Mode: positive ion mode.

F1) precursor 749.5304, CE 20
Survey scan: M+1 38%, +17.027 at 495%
strong (>30%): 577.5178 [C37H69O4+] 578.5270
medium (5-30%): 313.2777 579.5203
weak (<5%): 121.1057 123.1186 578.4797
Best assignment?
Tentative composition C40H78O10P+. It comes off at 4.1 min.

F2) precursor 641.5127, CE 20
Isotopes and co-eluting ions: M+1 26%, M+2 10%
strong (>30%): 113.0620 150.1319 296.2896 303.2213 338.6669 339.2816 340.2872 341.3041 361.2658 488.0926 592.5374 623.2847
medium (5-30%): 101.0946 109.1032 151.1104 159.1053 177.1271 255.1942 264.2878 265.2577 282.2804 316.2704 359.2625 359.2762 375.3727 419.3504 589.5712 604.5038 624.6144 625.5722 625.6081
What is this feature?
Tentative composition C39H70NaO5+. Another ion of the same compound would help confirm this. It comes off at 5.2 min.

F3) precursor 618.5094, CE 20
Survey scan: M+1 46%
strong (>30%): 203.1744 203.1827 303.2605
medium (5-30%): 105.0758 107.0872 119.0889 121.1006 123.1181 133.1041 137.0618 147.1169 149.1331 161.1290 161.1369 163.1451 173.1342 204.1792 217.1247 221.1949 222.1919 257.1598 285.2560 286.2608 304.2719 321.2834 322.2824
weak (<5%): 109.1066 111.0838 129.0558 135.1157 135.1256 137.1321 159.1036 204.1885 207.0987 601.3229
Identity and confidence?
By mass alone: 149.1331 C11H17+, 147.1169 C11H15+, 121.1006 C9H13+. It comes off at 3.6 min.

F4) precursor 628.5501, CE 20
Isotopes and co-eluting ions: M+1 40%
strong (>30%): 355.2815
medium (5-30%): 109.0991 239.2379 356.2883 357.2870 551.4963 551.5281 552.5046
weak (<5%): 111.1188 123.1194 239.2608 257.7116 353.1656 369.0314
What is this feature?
Ion formula C37H74NO6+; adduct and structure open. This scan alone may not settle the call. It comes off at 5.9 min.

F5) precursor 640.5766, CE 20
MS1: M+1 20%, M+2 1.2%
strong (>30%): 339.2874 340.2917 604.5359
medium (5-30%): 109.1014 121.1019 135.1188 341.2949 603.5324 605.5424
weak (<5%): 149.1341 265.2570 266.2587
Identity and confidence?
Ion formula C39H76NO5+; adduct and structure open. The selected precursor is its M+2 isotope peak. It comes off at 5.6 min.

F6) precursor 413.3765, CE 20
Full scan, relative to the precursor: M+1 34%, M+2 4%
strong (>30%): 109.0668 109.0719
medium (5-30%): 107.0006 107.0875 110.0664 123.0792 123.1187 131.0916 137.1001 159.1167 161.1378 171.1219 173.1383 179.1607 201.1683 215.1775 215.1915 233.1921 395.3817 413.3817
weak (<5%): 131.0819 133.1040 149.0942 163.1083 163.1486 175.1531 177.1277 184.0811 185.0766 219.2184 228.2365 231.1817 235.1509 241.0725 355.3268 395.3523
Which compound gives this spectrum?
Tentative composition C29H49O+. Some main peaks are unassigned, so the spectrum may be mixed. It comes off at 4.3 min.

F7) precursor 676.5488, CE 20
strong (>30%): 379.2841 [C23H39O4+]
medium (5-30%): 109.1020 [C8H13+] 123.1143 133.0989 135.1145 245.2239 263.2367 [C18H31O+] 380.2879 599.4857 599.5117 600.4908 659.5148
weak (<5%): 119.0837 121.1070 137.1273 161.1313 377.2551 381.2890 381.3123 525.5591 660.5355 676.5534 [C41H74NO6+ precursor]
What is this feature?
Tentative composition C41H74NO6+. This scan alone may not settle the call. Confidence 0.83. It comes off at 5.3 min.

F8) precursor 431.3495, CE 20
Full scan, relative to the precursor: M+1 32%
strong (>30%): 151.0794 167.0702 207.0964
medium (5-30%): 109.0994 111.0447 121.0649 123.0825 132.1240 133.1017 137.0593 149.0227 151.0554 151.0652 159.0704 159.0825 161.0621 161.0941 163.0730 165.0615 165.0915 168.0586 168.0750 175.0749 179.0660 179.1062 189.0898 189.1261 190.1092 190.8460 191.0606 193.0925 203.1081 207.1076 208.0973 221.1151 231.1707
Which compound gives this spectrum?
By mass alone: 133.1017 C10H13+, 111.0447 C6H7O2+. It comes off at 3.8 min.

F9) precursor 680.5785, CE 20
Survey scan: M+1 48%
strong (>30%): 381.2989 [C23H41O4+]
medium (5-30%): 265.2546 382.3017 603.5324 [C39H71O4+ (C2H7NO2 lost)] 604.5361
weak (<5%): 109.1049 121.1028 135.1164 [C10H15+] 383.3016
Annotation?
Ion C41H78NO6+, likely [M+NH4]+ of C41H74O6; structure open. Class: Glycerolipids. Confidence 0.99. It comes off at 6.0 min.

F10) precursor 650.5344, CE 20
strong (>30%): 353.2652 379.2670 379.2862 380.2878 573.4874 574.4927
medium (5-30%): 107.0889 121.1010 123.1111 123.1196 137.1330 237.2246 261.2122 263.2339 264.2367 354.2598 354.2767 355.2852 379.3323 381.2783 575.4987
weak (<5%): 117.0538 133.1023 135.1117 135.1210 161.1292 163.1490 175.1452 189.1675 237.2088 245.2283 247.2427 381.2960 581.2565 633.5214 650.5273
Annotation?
Ion formula C39H72NO6+; adduct and structure open. This scan alone may not settle the call. It comes off at 5.2 min.

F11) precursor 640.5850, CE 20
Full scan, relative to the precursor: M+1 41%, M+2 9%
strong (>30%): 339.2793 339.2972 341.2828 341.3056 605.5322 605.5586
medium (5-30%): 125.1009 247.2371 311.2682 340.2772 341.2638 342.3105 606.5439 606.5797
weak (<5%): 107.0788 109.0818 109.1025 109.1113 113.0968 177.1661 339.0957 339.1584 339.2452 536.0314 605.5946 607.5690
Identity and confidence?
Ion C39H78NO5+, likely [M+NH4]+ of C39H74O5; structure open. It comes off at 6.0 min.

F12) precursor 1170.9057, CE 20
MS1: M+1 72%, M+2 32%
strong (>30%): 397.3813 [C29H49+]
medium (5-30%): 398.3846 594.4713 595.4772
What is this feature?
Tentatively Daucosterol, CCC(CCC(C)C1CCC2C3CC=C4CC(OC5OC(CO)C(O)C(O)C5O)CCC4(C)C3CCC12C)C(C)C or a related isomer (C35H60O6, [2M+NH4]+). Class: Steroids and steroid derivatives. Another ion of the same compound would help confirm this. Confidence 0.52. It comes off at 3.5 min.

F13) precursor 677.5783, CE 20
strong (>30%): 379.2841 [C23H39O4+]
medium (5-30%): 109.0987 123.1166 [C9H15+] 133.0933 133.1012 [C10H13+] 135.1176 [C10H15+] 261.2253 263.2413 380.2841 380.3001 381.2887 479.3539 599.4859 599.5150 [C38H67N2O3+ (C3H10O2 lost)] 600.5048 659.4990 660.4976 660.5291
weak (<5%): 107.0858 117.0533 119.8583 121.0956 131.0916 137.1328 149.1444 161.1266 175.1527 245.2166 305.2454 318.2567 379.2317 483.2306
Best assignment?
Tentative composition C41H77N2O5+. Another ion of the same compound would help confirm this. Confidence 0.69. It comes off at 5.3 min.

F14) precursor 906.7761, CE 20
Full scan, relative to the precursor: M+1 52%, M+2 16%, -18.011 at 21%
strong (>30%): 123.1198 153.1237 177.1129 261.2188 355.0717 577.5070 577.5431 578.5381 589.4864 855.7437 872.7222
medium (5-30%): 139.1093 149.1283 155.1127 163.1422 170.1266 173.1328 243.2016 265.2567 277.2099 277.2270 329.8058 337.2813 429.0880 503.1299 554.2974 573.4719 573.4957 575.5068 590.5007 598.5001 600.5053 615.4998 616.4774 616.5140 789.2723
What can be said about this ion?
Ion formula C55H104NO8+; adduct and structure open. This scan alone may not settle the call. It comes off at 7.0 min.

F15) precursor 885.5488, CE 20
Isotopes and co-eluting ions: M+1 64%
strong (>30%): 547.2325 [C33H31N4O4+] 548.2437 [C35H34NO5+] 607.2559 [C35H35N4O6+] 608.2458 885.5494 [C55H73N4O6+ precursor]
medium (5-30%): 548.2140 578.2557 [C36H36NO6+] 579.2644 580.2457 [C34H34N3O6+] 606.2449 [C35H34N4O6+•] 608.2717 [C36H38N3O6+] 609.2808 [C36H39N3O6+•] 845.2411 857.5748 859.5664
weak (<5%): 473.1902 609.2552 858.5374 [C54H72N3O6+ (HCN lost)] 858.5648
Identity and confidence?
Ion C55H73N4O6+, likely [M+H]+ of C55H72N4O6; structure open. Class: Tetrapyrroles and derivatives. This scan alone may not settle the call. Confidence 0.84. It comes off at 5.3 min.
Ranked candidates for C55H72N4O6 [M+H]+: C=CC1=C(C)C2=NC1=CC1=NC(=C(CC)C1=CO)C=c1[nH]c3c(c1C)C(=O)C(C(=O)OC)C=3C1=NC(=C2)C(C)C1CCC(=O)OCC=C(C)CCCC(C)CCCC(C)CCCC(C)C (30%); C=CC1=C(C)C2=NC1=CC1=NC(=CC3=NC4=C(C5=NC(=C2)C(C)C5CCC(=O)OCC=C(C)CCCC(C)CCCC(C)CCCC(C)C)C(O)(C(=O)OC)C(=O)C4=C3C)C(CC)=C1C (6%); C=CC1=C2C=C3N=C(C=c4[nH]c5c(c4C)C(=O)C(C(=O)OC)C=5C4=NC(=CC(=N2)C1=CO)C(C)C4CCC(=O)OCC=C(C)CCCC(C)CCCC(C)CCCC(C)C)C(CC)=C3C (3%); something else (61%)

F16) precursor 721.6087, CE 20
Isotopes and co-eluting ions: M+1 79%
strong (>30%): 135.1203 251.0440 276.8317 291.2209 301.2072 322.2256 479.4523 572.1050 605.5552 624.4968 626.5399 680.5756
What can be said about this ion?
Ion formula C43H81N2O6+; adduct and structure open. Another ion of the same compound would help confirm this. It comes off at 6.1 min.

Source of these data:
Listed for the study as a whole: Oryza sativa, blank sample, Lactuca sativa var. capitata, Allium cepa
Instrument: Waters Xevo G2 Q-Tof
Sample: organism: Persea americana; tissue: pericarp
Project: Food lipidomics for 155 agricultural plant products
